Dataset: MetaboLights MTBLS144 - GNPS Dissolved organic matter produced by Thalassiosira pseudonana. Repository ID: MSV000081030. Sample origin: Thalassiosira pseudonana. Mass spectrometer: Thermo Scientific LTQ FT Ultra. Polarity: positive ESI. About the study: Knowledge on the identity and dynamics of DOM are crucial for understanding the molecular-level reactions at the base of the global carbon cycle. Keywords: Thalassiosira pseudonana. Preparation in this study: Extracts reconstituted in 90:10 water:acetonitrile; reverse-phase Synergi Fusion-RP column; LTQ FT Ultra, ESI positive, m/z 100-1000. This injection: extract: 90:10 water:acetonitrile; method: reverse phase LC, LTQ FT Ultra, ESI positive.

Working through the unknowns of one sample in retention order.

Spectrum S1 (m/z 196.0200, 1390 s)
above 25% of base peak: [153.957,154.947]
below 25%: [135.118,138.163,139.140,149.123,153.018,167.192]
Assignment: Likely inorganic or metal-containing ion. This scan alone may not settle the call.

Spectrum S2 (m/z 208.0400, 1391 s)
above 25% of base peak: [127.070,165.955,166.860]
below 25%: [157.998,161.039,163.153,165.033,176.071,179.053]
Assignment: Likely inorganic or metal-containing ion.

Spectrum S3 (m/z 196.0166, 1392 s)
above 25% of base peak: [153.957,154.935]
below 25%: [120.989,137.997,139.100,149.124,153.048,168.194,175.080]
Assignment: Likely inorganic or metal-containing ion. This scan alone may not settle the call.

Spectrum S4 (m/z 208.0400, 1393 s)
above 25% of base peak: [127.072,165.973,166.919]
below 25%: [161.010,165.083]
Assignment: Likely inorganic or metal-containing ion. This scan alone may not settle the call.

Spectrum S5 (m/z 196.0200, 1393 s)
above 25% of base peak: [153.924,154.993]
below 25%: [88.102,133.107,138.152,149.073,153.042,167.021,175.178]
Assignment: Likely inorganic or metal-containing ion. This scan alone may not settle the call.

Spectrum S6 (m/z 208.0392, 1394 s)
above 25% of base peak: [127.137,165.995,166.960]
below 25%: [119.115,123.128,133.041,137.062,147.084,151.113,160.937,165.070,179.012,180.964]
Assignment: Likely inorganic or metal-containing ion. This scan alone may not settle the call.

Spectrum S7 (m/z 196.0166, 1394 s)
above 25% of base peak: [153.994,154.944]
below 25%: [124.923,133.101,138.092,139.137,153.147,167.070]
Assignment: Likely inorganic or metal-containing ion. This scan alone may not settle the call.

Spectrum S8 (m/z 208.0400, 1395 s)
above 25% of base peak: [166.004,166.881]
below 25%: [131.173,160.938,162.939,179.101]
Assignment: Likely inorganic or metal-containing ion. This scan alone may not settle the call.
